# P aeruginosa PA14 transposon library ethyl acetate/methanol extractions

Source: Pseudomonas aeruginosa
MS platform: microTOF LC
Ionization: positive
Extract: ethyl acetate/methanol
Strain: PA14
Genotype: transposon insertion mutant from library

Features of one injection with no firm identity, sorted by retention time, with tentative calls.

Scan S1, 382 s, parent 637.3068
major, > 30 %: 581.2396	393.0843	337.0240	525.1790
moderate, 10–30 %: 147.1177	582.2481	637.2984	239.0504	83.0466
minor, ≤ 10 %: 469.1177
Best ion formula, uncertain: C33H51O8P2+. Estimated probability 0.58.
Ranked candidates for C33H50O8P2 [M+H]+: CC(C)(C)c1ccc(OP2(=O)OCC3(CO2)COP(=O)(Oc2ccc(C(C)(C)C)cc2C(C)(C)C)OC3)c(C(C)(C)C)c1, p=0.47 | not listed, p=0.53
Annotated peaks: 147.1177 C11H15+ | 393.0843 C15H23O8P2+ | 469.1177 C21H27O8P2+ | 525.1790 C25H35O8P2+ | 581.2396 C29H43O8P2+ loss of C4H8 | 637.2984 precursor

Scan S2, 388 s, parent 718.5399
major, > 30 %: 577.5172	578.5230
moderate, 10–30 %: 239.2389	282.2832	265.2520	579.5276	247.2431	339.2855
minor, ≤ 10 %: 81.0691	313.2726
C39H77NO8P+; most likely C39H76NO8P as [M+H]+. No structure assigned. Class: Glycerophospholipids. Estimated probability 0.98.
Annotated peaks: 81.0691 C6H9+ | 239.2389 C16H31O+ | 247.2431 C18H31+ | 265.2520 C18H33O+ | 313.2726 C19H37O3+ | 339.2855 C21H39O3+ | 577.5172 C37H69O4+ | 578.5230 C33H73NO4P+

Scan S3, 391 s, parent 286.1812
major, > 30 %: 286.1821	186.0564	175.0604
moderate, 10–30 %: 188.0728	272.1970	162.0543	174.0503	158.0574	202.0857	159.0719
Best ion formula, uncertain: C18H24NO2+. This scan alone may not settle the call. Estimated probability 0.66.
Ranked candidates for C18H23NO2 [M+H]+: 1-hydroxy-2-(non-1-en-1-yl)quinolin-4-one, CCCCCCCC=Cc1cc(=O)c2ccccc2n1O, p=0.21 | not listed, p=0.79
Annotated peaks: 162.0543 C9H8NO2+ | 186.0564 C11H8NO2+ | 188.0728 C11H10NO2+ loss of C7H14 | 202.0857 C12H12NO2+ loss of C6H12 | 286.1821 precursor

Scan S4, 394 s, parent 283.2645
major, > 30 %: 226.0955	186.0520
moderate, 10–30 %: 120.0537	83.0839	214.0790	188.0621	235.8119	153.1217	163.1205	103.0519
Best ion formula, uncertain: C18H35O2+. This scan alone may not settle the call. Much of the strong signal is not assigned to this ion.

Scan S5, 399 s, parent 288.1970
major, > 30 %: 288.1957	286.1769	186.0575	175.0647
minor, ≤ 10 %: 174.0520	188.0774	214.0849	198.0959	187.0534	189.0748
Best ion formula, uncertain: C18H26NO2+. This scan alone may not settle the call.

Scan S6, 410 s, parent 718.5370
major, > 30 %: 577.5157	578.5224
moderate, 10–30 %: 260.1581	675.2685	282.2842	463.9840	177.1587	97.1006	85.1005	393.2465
C39H77NO8P+; most likely C39H76NO8P as [M+H]+. No structure assigned. Estimated probability 0.78.
Annotated peaks: 85.1005 C6H13+ | 97.1006 C7H13+ | 577.5157 C37H69O4+ | 578.5224 C33H73NO4P+

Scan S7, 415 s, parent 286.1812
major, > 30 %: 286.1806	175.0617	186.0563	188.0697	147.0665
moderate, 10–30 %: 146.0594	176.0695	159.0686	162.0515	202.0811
C18H24NO2+; most likely C18H23NO2 as [M+H]+. No structure assigned. Estimated probability 0.83.
Annotated peaks: 146.0594 C9H8NO+ | 176.0695 C10H10NO2+ | 186.0563 C11H8NO2+ | 188.0697 C11H10NO2+ loss of C7H14 | 286.1806 precursor

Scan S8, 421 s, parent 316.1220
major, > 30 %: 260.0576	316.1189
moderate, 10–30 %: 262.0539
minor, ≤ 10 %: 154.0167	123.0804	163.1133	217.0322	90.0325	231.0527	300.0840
Likely Bumetrizole, Cc1cc(-n2nc3ccc(Cl)cc3n2)c(O)c(C(C)(C)C)c1 (C17H18ClN3O, [M+H]+). Estimated probability 0.84.
Ranked candidates for C17H18ClN3O [M+H]+: Bumetrizole, Cc1cc(-n2nc3ccc(Cl)cc3n2)c(O)c(C(C)(C)C)c1, p=0.84 | not listed, p=0.16
Annotated peaks: 90.0325 C6H4N+ | 123.0804 C8H11O+ | 154.0167 C6H5ClN3+ from *n1nc2ccc(Cl)cc2n1 | 163.1133 C11H15O+ from *c1cc(C)cc(C(C)(C)C)c1O | 260.0576 C13H11ClN3O+ from *c1cc(C)cc(-n2nc3ccc(Cl)cc3n2)c1O | 316.1189 precursor

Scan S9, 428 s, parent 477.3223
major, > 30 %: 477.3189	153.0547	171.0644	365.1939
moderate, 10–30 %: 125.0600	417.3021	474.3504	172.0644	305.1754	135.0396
C26H46NaO6+; most likely C26H46O6 as [M+Na]+. No structure assigned. Estimated probability 0.86.
Ranked candidates for C26H46O6 [M+Na]+: CCCCC(CC)COC(=O)C1CCC(OC(C)=O)CC1C(=O)OCC(CC)CCCC (in silico), p=0.06 | CCCCC(CC)COC(=O)C1CC(OC(C)=O)CC(C(=O)OCC(CC)CCCC)C1 (in silico), p=0.04 | not listed, p=0.90
Annotated peaks: 125.0600 C7H9O2+ | 153.0547 C8H9O3+ | 305.1754 C16H26NaO4+ | 365.1939 C18H30NaO6+ | 477.3189 precursor

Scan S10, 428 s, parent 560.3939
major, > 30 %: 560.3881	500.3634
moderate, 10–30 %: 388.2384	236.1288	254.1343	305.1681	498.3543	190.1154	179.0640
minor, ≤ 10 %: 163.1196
Best ion formula, uncertain: C31H55NNaO6+. This scan alone may not settle the call.

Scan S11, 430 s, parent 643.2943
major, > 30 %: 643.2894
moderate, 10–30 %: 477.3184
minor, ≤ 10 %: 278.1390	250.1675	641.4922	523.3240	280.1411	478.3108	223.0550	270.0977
C33H50NaO7P2+; most likely C33H50O7P2 as [M+Na]+. No structure assigned. This ion alone may not settle the call. Estimated probability 0.86.

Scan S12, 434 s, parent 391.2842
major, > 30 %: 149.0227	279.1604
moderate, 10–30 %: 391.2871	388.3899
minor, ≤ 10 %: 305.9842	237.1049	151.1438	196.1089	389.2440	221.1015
C24H39O4+; most likely C24H38O4 as [M+H]+. No structure assigned. Estimated probability 0.76.
Ranked candidates for C24H38O4 [M+H]+: Dioctyl Phthalate, CCCCCCCCOC(=O)c1ccccc1C(=O)OCCCCCCCC, p=0.07 | Di-n-2-propylpentylphthalate, CCCC(CCC)COC(=O)c1ccccc1C(=O)OCC(CCC)CCC, p=0.06 | not listed, p=0.87
Annotated peaks: 149.0227 C8H5O3+ | 279.1604 C16H23O4+ | 391.2871 precursor

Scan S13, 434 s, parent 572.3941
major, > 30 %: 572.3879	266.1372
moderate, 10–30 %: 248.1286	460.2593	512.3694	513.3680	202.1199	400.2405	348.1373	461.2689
Best ion formula, uncertain: C32H55NNaO6+. Estimated probability 0.51.
Annotated peaks: 202.1199 C11H17NNaO+ | 248.1286 C14H18NO3+ | 512.3694 C30H51NNaO4+ loss of C2H4O2 | 572.3879 precursor

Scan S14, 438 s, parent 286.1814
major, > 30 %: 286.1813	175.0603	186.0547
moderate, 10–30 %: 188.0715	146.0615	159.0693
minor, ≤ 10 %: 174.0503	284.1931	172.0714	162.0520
C18H24NO2+; most likely C18H23NO2 as [M+H]+. No structure assigned.

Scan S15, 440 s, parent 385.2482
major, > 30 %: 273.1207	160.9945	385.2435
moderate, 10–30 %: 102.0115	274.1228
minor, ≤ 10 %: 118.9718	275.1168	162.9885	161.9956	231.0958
C19H37N4S2+; most likely C19H36N4S2 as [M+H]+. No structure assigned. Estimated probability 0.71.
Ranked candidates for C19H36N4S2 [M+H]+: 6-(dioctylamino)-1H-1,3,5-triazine-2,4-dithione, CCCCCCCCN(CCCCCCCC)c1nc(=S)[nH]c(=S)[nH]1, p=0.10 | 6-[bis(2-ethylhexyl)amino]-1H-1,3,5-triazine-2,4-dithione, CCCCC(CC)CN(CC(CC)CCCC)c1nc(=S)[nH]c(=S)[nH]1, p=0.06 | not listed, p=0.84
Annotated peaks: 118.9718 C2H3N2S2+ | 273.1207 C11H21N4S2+ | 385.2435 precursor

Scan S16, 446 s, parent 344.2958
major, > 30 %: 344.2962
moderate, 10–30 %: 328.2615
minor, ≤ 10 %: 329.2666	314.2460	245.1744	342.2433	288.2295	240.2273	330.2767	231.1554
Best ion formula, uncertain: C23H38NO+. Estimated probability 0.78.
Annotated peaks: 288.2295 C19H30NO+ loss of C4H8 | 314.2460 C21H32NO+ loss of C2H6 | 328.2615 C22H34NO+ loss of CH4 | 330.2767 C22H36NO+ loss of CH2 | 344.2962 precursor

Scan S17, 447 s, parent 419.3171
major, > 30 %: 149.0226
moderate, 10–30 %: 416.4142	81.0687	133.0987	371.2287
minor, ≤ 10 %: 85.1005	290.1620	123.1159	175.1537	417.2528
Composition C26H43O4+; not identified further. Class: Benzene and substituted derivatives. This scan alone may not settle the call. Estimated probability 0.96.
Ranked candidates for C26H42O4 [M+H]+: Diisononyl phthalate, CC(C)CCCCCCOC(=O)c1ccccc1C(=O)OCCCCCCC(C)C, p=0.25 | Dinonyl phthalate, CCCCCCCCCOC(=O)c1ccccc1C(=O)OCCCCCCCCC, p=0.04 | Octyl decyl phthalate, CCCCCCCCCCOC(=O)c1ccccc1C(=O)OCCCCCCCC, p=0.03 | Bis(3,5,5-trimethylhexyl) phthalate, CC(CCOC(=O)c1ccccc1C(=O)OCCC(C)CC(C)(C)C)CC(C)(C)C, p=0.03 | not listed, p=0.65
Annotated peaks: 81.0687 C6H9+ | 85.1005 C6H13+ | 123.1159 C9H15+ | 149.0226 C8H5O3+

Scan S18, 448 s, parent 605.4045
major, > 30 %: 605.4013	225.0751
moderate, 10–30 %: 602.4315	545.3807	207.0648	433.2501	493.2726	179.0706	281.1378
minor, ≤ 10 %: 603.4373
Best ion formula, uncertain: C33H58NaO8+. Estimated probability 0.58.
Annotated peaks: 179.0706 C10H11O3+ | 493.2726 C25H42NaO8+ | 545.3807 C31H54NaO6+ loss of C2H4O2 | 605.4013 precursor

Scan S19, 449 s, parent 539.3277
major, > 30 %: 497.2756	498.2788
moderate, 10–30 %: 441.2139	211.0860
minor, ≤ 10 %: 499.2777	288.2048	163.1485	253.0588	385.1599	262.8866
Best ion formula, uncertain: C31H49NaO4P+. This ion alone may not settle the call. Estimated probability 0.58.
Annotated peaks: 163.1485 C12H19+ | 253.0588 C10H15NaO4P+ | 441.2139 C24H35NaO4P+ loss of C7H14 | 497.2756 C28H43NaO4P+ loss of C3H6

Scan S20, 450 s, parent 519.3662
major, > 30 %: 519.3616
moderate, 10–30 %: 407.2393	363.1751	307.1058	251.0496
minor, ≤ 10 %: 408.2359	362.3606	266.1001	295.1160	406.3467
C29H52NaO6+; most likely C29H52O6 as [M+Na]+. No structure assigned. This scan alone may not settle the call. Estimated probability 0.77.
Annotated peaks: 295.1160 C13H20NaO6+ | 363.1751 C18H28NaO6+ | 407.2393 C21H36NaO6+ | 519.3616 precursor

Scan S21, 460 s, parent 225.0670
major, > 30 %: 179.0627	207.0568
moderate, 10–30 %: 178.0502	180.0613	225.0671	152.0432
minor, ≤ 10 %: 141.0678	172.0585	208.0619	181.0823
phenazine-1-carboxylic acid, O=C(O)c1cccc2nc3ccccc3nc12; C13H8N2O2, [M+H]+. No standard was run.

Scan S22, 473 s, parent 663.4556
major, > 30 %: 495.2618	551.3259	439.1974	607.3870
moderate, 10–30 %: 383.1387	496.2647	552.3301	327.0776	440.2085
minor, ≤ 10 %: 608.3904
Likely Tris(2,4-di-tert-butylphenyl)phosphate, CC(C)(C)c1ccc(OP(=O)(Oc2ccc(C(C)(C)C)cc2C(C)(C)C)Oc2ccc(C(C)(C)C)cc2C(C)(C)C)c(C(C)(C)C)c1 (C42H63O4P, [M+H]+). Estimated probability 0.82.
Ranked candidates for C42H63O4P [M+H]+: Tris(2,4-di-tert-butylphenyl)phosphate, CC(C)(C)c1ccc(OP(=O)(Oc2ccc(C(C)(C)C)cc2C(C)(C)C)Oc2ccc(C(C)(C)C)cc2C(C)(C)C)c(C(C)(C)C)c1, p=0.82 | not listed, p=0.18
Annotated peaks: 383.1387 C22H24O4P+ | 495.2618 C30H40O4P+ | 551.3259 C34H48O4P+ | 607.3870 C38H56O4P+ loss of C4H8

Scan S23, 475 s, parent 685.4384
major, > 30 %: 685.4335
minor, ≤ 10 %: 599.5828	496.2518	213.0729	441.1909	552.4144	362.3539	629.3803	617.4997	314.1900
Composition C42H63NaO4P+; not identified further. This ion alone may not settle the call.

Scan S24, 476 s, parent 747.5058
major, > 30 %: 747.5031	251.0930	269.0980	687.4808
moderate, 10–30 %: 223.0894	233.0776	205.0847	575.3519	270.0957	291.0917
Best ion formula, uncertain: C43H71O10+. This scan alone may not settle the call. Estimated probability 0.68.
Annotated peaks: 205.0847 C12H13O3+ | 251.0930 C13H15O5+ | 269.0980 C20H13O+ | 575.3519 C33H51O8+ | 687.4808 C41H67O8+ loss of C2H4O2 | 747.5031 precursor

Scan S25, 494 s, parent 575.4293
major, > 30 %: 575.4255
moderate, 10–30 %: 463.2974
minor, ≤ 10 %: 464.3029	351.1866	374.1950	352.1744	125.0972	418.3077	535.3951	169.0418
C33H60NaO6+; most likely C33H60O6 as [M+Na]+. No structure assigned. This scan alone may not settle the call. Estimated probability 0.71.
Ranked candidates for C33H60O6 [M+Na]+: tris(2-ethylhexyl) cyclohexane-1,2,4-tricarboxylate, CCCCC(CC)COC(=O)C1CCC(C(=O)OCC(CC)CCCC)C(C(=O)OCC(CC)CCCC)C1, p=0.19 | tris(2-ethylhexyl) cyclohexane-1,3,5-tricarboxylate, CCCCC(CC)COC(=O)C1CC(C(=O)OCC(CC)CCCC)CC(C(=O)OCC(CC)CCCC)C1, p=0.06 | not listed, p=0.75
Annotated peaks: 125.0972 C8H13O+ | 463.2974 C25H44NaO6+ | 575.4255 precursor

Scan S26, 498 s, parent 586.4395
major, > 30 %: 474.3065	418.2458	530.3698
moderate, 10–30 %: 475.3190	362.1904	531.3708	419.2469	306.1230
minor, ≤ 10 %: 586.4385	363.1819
C36H61NO3P+; most likely C36H60NO3P as [M+H]+. No structure assigned. Class: Benzene and substituted derivatives. Estimated probability 0.80.
Ranked candidates for C36H60NO3P [M+H]+: CCCCN(CCCC)P(=O)(Oc1ccc(C(C)(C)C)cc1C(C)(C)C)Oc1ccc(C(C)(C)C)cc1C(C)(C)C (in silico), p=0.11 | CC(C)(C)c1cc(C(C)(C)C)c(OP(N)(=O)Oc2c(C(C)(C)C)cc(C(C)(C)C)cc2C(C)(C)C)c(C(C)(C)C)c1 (in silico), p=0.03 | not listed, p=0.86
Annotated peaks: 306.1230 C16H21NO3P+ | 362.1904 C20H29NO3P+ | 418.2458 C24H37NO3P+ | 530.3698 C32H53NO3P+ loss of C4H8 | 586.4385 precursor

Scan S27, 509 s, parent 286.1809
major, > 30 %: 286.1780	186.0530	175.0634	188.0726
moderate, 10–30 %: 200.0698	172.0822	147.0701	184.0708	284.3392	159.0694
Probably not a sample metabolite as such: calcium adduct ion, CaC15H29NNa+. Estimated probability 0.79.
